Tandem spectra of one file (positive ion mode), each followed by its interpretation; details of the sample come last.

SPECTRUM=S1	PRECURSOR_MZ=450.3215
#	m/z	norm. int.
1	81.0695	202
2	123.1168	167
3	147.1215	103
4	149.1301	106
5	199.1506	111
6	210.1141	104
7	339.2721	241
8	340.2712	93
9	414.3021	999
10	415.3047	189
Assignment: Tentatively glycodeoxycholic acid, CC(CCC(=O)NCC(=O)O)C1CCC2C3CCC4CC(O)CCC4(C)C3CC(O)C12C (C26H43NO5, [M+H]+). Class: Steroids and steroid derivatives. Observed at 377 s.
Structure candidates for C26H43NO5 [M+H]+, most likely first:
  glycodeoxycholic acid, CC(CCC(=O)NCC(=O)O)C1CCC2C3CCC4CC(O)CCC4(C)C3CC(O)C12C 56%
  Glycohyodeoxycholic acid, CC(CCC(=O)NCC(=O)O)C1CCC2C3CC(O)C4CC(O)CCC4(C)C3CCC12C 4%
  something else 40%
Peak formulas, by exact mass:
  81.0695 C6H9+
  123.1168 C9H15+
  414.3021 C26H40NO3+ (loss of 2 H2O)

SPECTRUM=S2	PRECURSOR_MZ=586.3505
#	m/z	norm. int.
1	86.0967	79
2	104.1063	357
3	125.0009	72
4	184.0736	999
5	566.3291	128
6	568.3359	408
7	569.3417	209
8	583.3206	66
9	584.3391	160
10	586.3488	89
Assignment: Tentatively the lipid PC 22:4 (C30H52NO8P, [M+H]+). This scan alone may not settle the call. Observed at 392 s.
Peak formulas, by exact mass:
  86.0967 C5H12N+
  104.1063 C5H14NO+
  125.0009 C2H6O4P+
  184.0736 C5H15NO4P+
  586.3488 precursor

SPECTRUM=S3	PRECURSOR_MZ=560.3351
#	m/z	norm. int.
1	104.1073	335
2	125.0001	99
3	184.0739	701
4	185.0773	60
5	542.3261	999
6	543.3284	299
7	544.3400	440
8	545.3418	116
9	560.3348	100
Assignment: Likely the lipid LPC 20:4;O (C28H50NO8P, [M+H]+). Observed at 392 s.
Peak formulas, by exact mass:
  104.1073 C5H14NO+
  125.0001 C2H6O4P+
  184.0739 C5H15NO4P+
  542.3261 C28H49NO7P+ (loss of H2O)

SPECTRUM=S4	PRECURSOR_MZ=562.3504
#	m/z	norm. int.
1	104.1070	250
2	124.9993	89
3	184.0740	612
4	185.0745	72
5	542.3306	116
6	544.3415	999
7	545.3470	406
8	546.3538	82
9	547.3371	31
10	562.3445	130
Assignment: Likely the lipid PC 20:2 (C28H52NO8P, [M+H]+). Observed at 398 s.
Peak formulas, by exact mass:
  104.1070 C5H14NO+
  124.9993 C2H6O4P+
  184.0740 C5H15NO4P+
  544.3415 C28H51NO7P+ (loss of H2O)
  562.3445 precursor

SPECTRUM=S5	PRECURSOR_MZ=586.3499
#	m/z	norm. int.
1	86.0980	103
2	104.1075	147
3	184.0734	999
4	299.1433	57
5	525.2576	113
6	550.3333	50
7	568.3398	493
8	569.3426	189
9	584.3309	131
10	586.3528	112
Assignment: Ion C30H53NO8P+, likely [M+H]+ of C30H52NO8P; structure open. Class: Glycerophospholipids. Observed at 394 s.
Peak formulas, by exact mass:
  104.1075 C5H14NO+
  184.0734 C5H15NO4P+
  299.1433 C22H19O+
  568.3398 C30H51NO7P+ (loss of H2O)
  586.3528 precursor

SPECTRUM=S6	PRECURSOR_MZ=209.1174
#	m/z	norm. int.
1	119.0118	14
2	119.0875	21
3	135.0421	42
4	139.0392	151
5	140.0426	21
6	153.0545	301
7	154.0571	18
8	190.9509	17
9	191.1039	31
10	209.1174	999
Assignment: Composition C12H17O3+; not identified further. This scan alone may not settle the call. Observed at 378 s.
Structure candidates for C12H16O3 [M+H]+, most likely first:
  1-(2,4-dihydroxyphenyl)-3-methylpentan-1-one, CCC(C)CC(=O)c1ccc(O)cc1O 19%
  1-(2,4-dihydroxyphenyl)-3,3-dimethylbutan-1-one, CC(C)(C)CC(=O)c1ccc(O)cc1O 3%
  something else 78%
Peak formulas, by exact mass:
  139.0392 C7H7O3+ (loss of C5H10)
  153.0545 C8H9O3+ (loss of C4H8)
  209.1174 precursor

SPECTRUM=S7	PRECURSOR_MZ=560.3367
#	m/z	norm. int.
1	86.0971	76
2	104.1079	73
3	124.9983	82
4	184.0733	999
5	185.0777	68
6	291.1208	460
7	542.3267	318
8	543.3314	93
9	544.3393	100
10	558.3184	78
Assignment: Likely the lipid LPC 20:4;O (C28H50NO8P, [M+H]+). Observed at 378 s.
Peak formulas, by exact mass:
  86.0971 C5H12N+
  104.1079 C5H14NO+
  184.0733 C5H15NO4P+
  291.1208 C9H24O8P+
  542.3267 C28H49NO7P+ (loss of H2O)

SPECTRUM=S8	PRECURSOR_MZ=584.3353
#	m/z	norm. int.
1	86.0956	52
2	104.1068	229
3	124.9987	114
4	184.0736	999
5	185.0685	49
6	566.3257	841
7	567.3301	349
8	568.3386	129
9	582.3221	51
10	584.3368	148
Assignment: Ion C30H51NO8P+, likely [M+H]+ of C30H50NO8P; structure open. Class: Glycerophospholipids. Observed at 378 s.
Peak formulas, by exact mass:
  86.0956 C5H12N+
  104.1068 C5H14NO+
  184.0736 C5H15NO4P+
  566.3257 C30H49NO7P+ (loss of H2O)
  584.3368 precursor

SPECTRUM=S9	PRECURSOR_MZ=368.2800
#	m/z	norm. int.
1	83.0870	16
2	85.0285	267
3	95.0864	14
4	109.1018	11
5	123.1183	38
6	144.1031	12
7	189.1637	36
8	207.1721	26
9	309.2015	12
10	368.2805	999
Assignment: Composition C21H38NO4+; not identified further. This scan alone may not settle the call. Observed at 382 s.
Peak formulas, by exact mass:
  85.0285 C4H5O2+
  95.0864 C7H11+
  109.1018 C8H13+
  189.1637 C14H21+
  368.2805 precursor

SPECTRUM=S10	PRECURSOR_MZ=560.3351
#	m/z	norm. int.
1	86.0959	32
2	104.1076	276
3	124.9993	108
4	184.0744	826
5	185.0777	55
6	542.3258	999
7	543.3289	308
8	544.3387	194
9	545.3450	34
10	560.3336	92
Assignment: Likely the lipid LPC 20:4;O (C28H50NO8P, [M+H]+). Observed at 384 s.
Peak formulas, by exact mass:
  104.1076 C5H14NO+
  124.9993 C2H6O4P+
  184.0744 C5H15NO4P+
  542.3258 C28H49NO7P+ (loss of H2O)
  560.3336 precursor

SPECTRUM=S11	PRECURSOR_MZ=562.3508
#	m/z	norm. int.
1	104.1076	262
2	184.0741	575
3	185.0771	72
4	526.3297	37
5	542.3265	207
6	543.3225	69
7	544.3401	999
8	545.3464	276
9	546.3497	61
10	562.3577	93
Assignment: Likely the lipid PC 20:2 (C28H52NO8P, [M+H]+). Observed at 395 s.
Peak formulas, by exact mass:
  104.1076 C5H14NO+
  184.0741 C5H15NO4P+
  544.3401 C28H51NO7P+ (loss of H2O)
  562.3577 precursor

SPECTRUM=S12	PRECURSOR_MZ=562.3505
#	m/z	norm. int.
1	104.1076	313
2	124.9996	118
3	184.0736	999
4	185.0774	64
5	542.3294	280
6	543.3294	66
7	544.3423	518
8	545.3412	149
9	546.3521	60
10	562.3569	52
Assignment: Likely the lipid PC 20:2 (C28H52NO8P, [M+H]+). Observed at 385 s.
Peak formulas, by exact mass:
  104.1076 C5H14NO+
  124.9996 C2H6O4P+
  184.0736 C5H15NO4P+
  544.3423 C28H51NO7P+ (loss of H2O)
  562.3569 precursor

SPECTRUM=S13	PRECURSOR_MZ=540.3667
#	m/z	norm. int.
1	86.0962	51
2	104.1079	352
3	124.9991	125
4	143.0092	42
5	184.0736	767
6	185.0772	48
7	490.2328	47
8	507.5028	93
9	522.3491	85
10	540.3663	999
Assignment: Composition C26H55NO8P+; not identified further. This scan alone may not settle the call. Observed at 391 s.
Peak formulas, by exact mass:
  86.0962 C5H12N+
  104.1079 C5H14NO+
  124.9991 C2H6O4P+
  184.0736 C5H15NO4P+
  540.3663 precursor

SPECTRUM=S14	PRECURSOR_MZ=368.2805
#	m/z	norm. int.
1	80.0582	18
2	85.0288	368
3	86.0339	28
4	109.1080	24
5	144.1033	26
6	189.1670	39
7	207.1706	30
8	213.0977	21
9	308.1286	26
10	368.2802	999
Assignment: Tentative composition C21H38NO4+. Class: Fatty Acyls. Observed at 384 s.
Peak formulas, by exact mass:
  85.0288 C4H5O2+
  368.2802 precursor

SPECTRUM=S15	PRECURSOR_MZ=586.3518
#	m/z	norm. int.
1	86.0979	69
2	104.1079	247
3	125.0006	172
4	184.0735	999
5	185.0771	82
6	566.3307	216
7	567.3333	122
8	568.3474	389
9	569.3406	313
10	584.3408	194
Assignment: Ion C30H53NO8P+, likely [M+H]+ of C30H52NO8P; structure open. Class: Glycerophospholipids. This scan alone may not settle the call. Observed at 392 s.
Peak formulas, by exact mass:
  104.1079 C5H14NO+
  125.0006 C2H6O4P+
  184.0735 C5H15NO4P+
  567.3333 C30H50NO7P+•

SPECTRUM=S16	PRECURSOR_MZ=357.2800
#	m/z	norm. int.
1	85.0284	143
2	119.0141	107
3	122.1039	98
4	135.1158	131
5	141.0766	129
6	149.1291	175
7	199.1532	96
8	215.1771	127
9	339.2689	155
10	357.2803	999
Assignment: Tentative composition C24H37O2+. This scan alone may not settle the call. Observed at 389 s.

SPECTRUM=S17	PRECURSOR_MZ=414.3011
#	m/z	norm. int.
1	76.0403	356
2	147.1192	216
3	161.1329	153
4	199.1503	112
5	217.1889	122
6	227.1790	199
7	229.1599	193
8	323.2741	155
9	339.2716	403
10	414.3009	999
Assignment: Tentative composition C26H40NO3+. May be an in-source fragment. Observed at 375 s.

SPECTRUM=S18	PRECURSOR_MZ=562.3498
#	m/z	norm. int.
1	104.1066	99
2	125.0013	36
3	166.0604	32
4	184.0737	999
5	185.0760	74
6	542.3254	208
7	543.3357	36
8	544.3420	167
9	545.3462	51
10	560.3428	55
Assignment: Likely the lipid PC 20:2 (C28H52NO8P, [M+H]+). Observed at 387 s.
Peak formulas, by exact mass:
  104.1066 C5H14NO+
  184.0737 C5H15NO4P+
  544.3420 C28H51NO7P+ (loss of H2O)

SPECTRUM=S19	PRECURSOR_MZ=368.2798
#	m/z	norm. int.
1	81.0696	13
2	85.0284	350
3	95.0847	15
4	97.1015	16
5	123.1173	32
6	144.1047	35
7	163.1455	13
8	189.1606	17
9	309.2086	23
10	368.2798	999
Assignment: Composition C21H38NO4+; not identified further. This scan alone may not settle the call. Observed at 383 s.
Peak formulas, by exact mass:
  85.0284 C4H5O2+
  95.0847 C7H11+
  97.1015 C7H13+
  123.1173 C9H15+
  368.2798 precursor

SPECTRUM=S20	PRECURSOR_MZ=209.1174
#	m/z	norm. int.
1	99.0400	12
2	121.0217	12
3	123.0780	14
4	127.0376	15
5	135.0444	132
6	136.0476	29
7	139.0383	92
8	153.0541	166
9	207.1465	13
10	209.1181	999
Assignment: Composition C12H17O3+; not identified further. This scan alone may not settle the call. Observed at 376 s.
Peak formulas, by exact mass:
  135.0444 C8H7O2+ (loss of C4H10O)
  139.0383 C7H7O3+ (loss of C5H10)
  153.0541 C8H9O3+ (loss of C4H8)
  209.1181 precursor

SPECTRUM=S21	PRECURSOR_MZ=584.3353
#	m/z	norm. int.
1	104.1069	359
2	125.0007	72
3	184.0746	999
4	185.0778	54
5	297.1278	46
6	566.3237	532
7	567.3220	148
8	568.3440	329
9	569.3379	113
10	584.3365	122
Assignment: Composition C30H51NO8P+; not identified further. Class: Glycerophospholipids. This scan alone may not settle the call. Observed at 397 s.
Peak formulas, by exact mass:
  104.1069 C5H14NO+
  125.0007 C2H6O4P+
  184.0746 C5H15NO4P+
  297.1278 C22H17O+
  566.3237 C30H49NO7P+ (loss of H2O)
  584.3365 precursor

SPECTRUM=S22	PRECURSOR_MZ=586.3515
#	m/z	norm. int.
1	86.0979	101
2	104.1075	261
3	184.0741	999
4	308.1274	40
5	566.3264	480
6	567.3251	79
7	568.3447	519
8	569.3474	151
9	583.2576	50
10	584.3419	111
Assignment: Ion C30H53NO8P+, likely [M+H]+ of C30H52NO8P; structure open. Observed at 389 s.

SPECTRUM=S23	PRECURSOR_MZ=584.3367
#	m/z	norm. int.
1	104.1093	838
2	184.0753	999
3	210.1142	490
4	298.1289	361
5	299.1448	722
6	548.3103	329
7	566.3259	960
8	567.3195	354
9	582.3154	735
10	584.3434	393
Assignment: Tentative composition C30H51NO8P+. This scan alone may not settle the call. Observed at 374 s.

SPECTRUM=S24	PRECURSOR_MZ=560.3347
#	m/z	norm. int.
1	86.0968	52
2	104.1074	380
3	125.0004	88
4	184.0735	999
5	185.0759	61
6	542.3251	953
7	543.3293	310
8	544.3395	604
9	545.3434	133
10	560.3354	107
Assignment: Likely the lipid LPC 20:4;O (C28H50NO8P, [M+H]+). Observed at 391 s.
Peak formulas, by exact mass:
  86.0968 C5H12N+
  104.1074 C5H14NO+
  125.0004 C2H6O4P+
  184.0735 C5H15NO4P+
  542.3251 C28H49NO7P+ (loss of H2O)
  560.3354 precursor

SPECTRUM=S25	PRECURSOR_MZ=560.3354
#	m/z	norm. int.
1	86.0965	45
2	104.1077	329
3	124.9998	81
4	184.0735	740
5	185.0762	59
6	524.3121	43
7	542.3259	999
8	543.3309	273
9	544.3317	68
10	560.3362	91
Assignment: Likely the lipid LPC 20:4;O (C28H50NO8P, [M+H]+). Observed at 383 s.
Peak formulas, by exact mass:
  86.0965 C5H12N+
  104.1077 C5H14NO+
  124.9998 C2H6O4P+
  184.0735 C5H15NO4P+
  542.3259 C28H49NO7P+ (loss of H2O)
  560.3362 precursor

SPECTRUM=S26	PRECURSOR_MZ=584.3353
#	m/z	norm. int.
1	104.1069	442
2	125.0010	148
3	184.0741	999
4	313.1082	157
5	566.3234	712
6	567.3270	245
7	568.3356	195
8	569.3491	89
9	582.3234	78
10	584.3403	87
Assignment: Ion C30H51NO8P+, likely [M+H]+ of C30H50NO8P; structure open. Class: Glycerophospholipids. Observed at 377 s.
Peak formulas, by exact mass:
  104.1069 C5H14NO+
  125.0010 C2H6O4P+
  184.0741 C5H15NO4P+
  313.1082 C18H17O5+
  566.3234 C30H49NO7P+ (loss of H2O)
  584.3403 precursor

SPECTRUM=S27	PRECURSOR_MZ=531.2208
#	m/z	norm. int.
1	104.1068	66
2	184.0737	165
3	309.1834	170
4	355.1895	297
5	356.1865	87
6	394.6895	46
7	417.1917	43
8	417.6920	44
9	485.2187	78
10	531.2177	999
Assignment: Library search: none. Formula: undetermined. Precursor loses C6H8O6 to 355.1895. Low-mass fragments fit 104.1068 C5H14NO+. Often a marker: 104.1068 (choline); isomers are possible. Observed at 381 s.

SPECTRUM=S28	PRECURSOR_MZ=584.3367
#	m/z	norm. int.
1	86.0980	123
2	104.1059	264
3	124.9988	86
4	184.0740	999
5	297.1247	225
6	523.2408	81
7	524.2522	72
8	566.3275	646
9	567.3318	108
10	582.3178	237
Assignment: Ion C30H51NO8P+, likely [M+H]+ of C30H50NO8P; structure open. Observed at 373 s.

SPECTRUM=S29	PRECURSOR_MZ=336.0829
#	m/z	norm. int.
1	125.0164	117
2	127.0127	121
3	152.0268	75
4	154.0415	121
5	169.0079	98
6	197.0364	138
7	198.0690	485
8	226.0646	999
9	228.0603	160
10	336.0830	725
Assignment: Ion C17H19ClNO2S+, likely [M+H]+ of C17H18ClNO2S; structure open. Observed at 396 s.

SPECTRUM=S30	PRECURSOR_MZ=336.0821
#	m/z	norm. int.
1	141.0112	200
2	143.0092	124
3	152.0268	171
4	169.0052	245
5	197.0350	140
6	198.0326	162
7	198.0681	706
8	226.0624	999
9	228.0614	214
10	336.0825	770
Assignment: [M+H]+ of C17H18ClNO2S, probably ethyl clopidogrel, CCOC(=O)C(c1ccccc1Cl)N1CCc2sccc2C1. Observed at 397 s.
Structure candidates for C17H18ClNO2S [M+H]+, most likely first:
  ethyl clopidogrel, CCOC(=O)C(c1ccccc1Cl)N1CCc2sccc2C1 81%
  something else 19%
Peak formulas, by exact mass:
  141.0112 C7H6ClO+
  152.0268 C8H7ClN+
  169.0052 C8H6ClO2+
  198.0326 C9H9ClNO2+
  198.0681 C10H13ClNO+
  226.0624 C11H13ClNO2+
  228.0614 C11H15ClNS+
  336.0825 precursor

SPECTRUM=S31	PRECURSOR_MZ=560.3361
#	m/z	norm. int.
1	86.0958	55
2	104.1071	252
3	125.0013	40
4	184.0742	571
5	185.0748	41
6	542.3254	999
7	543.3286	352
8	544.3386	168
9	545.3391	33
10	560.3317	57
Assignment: Likely the lipid LPC 20:4;O (C28H50NO8P, [M+H]+). Observed at 374 s.
Peak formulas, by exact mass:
  86.0958 C5H12N+
  104.1071 C5H14NO+
  184.0742 C5H15NO4P+
  542.3254 C28H49NO7P+ (loss of H2O)
  560.3317 precursor

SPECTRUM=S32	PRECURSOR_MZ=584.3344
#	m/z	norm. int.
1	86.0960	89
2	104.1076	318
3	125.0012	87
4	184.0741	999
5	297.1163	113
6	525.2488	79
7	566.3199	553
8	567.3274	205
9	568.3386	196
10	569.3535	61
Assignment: Tentative composition C30H51NO8P+. Class: Glycerophospholipids. This scan alone may not settle the call. Observed at 390 s.
Peak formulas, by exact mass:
  86.0960 C5H12N+
  104.1076 C5H14NO+
  184.0741 C5H15NO4P+

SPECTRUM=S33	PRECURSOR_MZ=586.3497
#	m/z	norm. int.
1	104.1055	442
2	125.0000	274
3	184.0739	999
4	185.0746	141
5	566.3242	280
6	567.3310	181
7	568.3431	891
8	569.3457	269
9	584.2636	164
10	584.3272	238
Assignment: Ion C30H53NO8P+, likely [M+H]+ of C30H52NO8P; structure open. Observed at 395 s.

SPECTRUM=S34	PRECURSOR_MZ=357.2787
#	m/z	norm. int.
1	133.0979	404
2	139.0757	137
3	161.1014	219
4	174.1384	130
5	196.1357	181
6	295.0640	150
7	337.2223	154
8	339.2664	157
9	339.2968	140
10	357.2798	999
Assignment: Composition C24H37O2+; not identified further. This scan alone may not settle the call. Much of the strong signal is not assigned to this ion. Observed at 393 s.

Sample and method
Species: Homo sapiens
MS platform: maXis 4G
Study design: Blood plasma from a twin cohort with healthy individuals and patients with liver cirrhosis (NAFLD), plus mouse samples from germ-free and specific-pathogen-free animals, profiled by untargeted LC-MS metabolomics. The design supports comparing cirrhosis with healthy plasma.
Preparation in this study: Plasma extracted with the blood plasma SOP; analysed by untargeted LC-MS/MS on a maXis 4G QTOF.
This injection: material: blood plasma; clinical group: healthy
Project: Nobel twin study blood plasma
